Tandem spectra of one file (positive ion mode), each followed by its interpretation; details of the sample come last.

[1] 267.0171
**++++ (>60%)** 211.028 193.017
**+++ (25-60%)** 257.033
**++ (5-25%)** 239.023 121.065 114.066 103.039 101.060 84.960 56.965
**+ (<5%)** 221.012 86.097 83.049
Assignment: Reads as metal adduct ion. Eluted at 39 s.

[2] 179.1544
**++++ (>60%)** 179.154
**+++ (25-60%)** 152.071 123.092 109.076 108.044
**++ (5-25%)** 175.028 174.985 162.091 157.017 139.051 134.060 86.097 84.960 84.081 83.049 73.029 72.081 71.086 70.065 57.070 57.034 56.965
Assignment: Precursor loses C4H8 to 123.092. Ion formula probably C11H19N2+. Eluted at 40 s.

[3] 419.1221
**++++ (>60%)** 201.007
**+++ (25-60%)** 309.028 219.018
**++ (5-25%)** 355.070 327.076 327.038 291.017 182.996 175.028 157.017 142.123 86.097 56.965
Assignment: By mass alone: 142.123 C8H16NO+, 86.097 C5H12N+. Eluted at 41 s.

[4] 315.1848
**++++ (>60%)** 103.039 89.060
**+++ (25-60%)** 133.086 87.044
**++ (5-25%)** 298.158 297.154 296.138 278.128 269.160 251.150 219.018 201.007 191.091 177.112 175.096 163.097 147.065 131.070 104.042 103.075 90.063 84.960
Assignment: By mass alone: 103.075 C5H11O2+, 103.039 C4H7O3+, 89.060 C4H9O2+, 87.044 C4H7O2+. Often a marker: 89.060 (polyethylene glycol unit); isomers are possible. Eluted at 41 s.

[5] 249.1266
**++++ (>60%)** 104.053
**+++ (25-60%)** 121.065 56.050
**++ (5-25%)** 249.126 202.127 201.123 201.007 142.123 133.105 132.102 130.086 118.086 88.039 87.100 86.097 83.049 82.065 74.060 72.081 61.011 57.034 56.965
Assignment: Precursor loses CH4S to 201.123. [M+H]+ of C10H20N2O3S; probably met-val, CSCCC(N)C(=O)NC(C(=O)O)C(C)C or a near isomer. Likely class: Carboxylic acids and derivatives. Eluted at 42 s.
Ranked candidates for C10H20N2O3S [M+H]+: 40% met-val, CSCCC(N)C(=O)NC(C(=O)O)C(C)C; 60% something else

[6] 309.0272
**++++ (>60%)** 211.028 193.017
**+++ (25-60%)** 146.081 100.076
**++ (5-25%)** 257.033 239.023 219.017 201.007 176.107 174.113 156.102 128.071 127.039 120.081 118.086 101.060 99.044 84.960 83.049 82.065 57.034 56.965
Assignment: Reads as metal adduct ion. Eluted at 43 s.

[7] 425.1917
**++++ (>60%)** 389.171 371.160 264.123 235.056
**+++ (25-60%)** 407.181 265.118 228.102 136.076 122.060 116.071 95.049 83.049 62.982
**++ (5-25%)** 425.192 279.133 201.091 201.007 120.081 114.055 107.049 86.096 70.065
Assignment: Precursor loses H2O to 407.181, 2 H2O to 389.171, 3 H2O to 371.160, C6H10O4 to 279.133. Ion C20H29N2O8+, likely [M+H]+ of C20H28N2O8; structure open. Likely class: Carboxylic acids and derivatives. Eluted at 43 s.

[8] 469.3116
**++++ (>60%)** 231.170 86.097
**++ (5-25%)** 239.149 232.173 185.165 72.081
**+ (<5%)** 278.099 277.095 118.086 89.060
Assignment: By mass alone: 86.097 C5H12N+, 72.081 C4H10N+. Often a marker: 86.097 (leucine or isoleucine immonium); isomers are possible. Tentative formulas, best first: C21H45N2O9+ 0.09. Eluted at 44 s.

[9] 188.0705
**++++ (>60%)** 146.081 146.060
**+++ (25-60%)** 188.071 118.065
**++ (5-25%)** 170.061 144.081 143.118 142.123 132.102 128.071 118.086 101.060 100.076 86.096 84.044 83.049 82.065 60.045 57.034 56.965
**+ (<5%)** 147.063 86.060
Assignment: Precursor loses C2H2O to 146.060, CO2 to 144.081. Ion formula C11H10NO2+; adduct and structure open. Eluted at 45 s.

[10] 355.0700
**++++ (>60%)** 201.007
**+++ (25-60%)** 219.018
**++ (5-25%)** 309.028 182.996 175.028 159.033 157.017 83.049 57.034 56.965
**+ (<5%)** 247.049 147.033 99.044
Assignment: Reads as metal adduct ion. Eluted at 45 s.

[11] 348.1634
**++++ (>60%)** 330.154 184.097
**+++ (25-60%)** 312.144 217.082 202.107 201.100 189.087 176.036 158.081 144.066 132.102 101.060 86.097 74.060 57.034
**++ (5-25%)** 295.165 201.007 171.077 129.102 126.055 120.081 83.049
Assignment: Precursor loses 2 H2O to 312.144. By mass alone: 158.081 C7H12NO3+, 144.066 C6H10NO3+, 101.060 C5H9O2+, 86.097 C5H12N+, 74.060 C3H8NO+. Often a marker: 86.097 (leucine or isoleucine immonium); isomers are possible. Eluted at 46 s.

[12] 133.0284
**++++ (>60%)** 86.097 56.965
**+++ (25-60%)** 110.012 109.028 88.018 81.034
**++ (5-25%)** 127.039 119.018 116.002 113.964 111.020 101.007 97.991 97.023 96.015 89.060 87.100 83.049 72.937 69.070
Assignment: Precursor loses NH3 to 116.002, H2O + NH3 to 97.991. By mass alone: 83.049 C5H7O+. Eluted at 48 s.

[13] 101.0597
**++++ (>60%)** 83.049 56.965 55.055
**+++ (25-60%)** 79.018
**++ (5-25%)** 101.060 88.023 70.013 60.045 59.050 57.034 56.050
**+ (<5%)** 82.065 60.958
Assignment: Precursor loses H2O to 83.049, C2H2O to 59.050, CH2O2 to 55.055. Ion formula probably C5H9O2+. Eluted at 48 s.

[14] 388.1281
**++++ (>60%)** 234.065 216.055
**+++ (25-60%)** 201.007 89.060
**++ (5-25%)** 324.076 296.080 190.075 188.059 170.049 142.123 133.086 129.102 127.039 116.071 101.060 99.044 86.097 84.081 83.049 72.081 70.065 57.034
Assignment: By mass alone: 142.123 C8H16NO+, 99.044 C5H7O2+, 89.060 C4H9O2+, 86.097 C5H12N+, 83.049 C5H7O+. Often a marker: 89.060 (polyethylene glycol unit), 86.097 (leucine or isoleucine immonium); isomers are possible. Eluted at 49 s.

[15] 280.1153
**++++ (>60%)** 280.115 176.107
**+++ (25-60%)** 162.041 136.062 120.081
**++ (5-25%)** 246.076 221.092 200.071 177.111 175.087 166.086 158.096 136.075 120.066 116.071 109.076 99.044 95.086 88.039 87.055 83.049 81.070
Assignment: By mass alone: 136.062 C5H6N5+, 120.081 C8H10N+, 109.076 C6H9N2+, 88.039 C3H6NO2+, 87.055 C3H7N2O+. Often a marker: 136.062 (protonated adenine), 120.081 (phenylalanine immonium); isomers are possible. Eluted at 50 s.

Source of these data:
Source: Homo sapiens
MS platform: Q Exactive
Study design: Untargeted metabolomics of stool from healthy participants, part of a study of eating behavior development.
Sample metadata: method: C18 RP-UHPLC, Q Exactive, positive mode; clinical group: healthy; extract: ethanol-water (9:1); material: stool
Project: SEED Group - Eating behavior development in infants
Keywords: Metabolomics
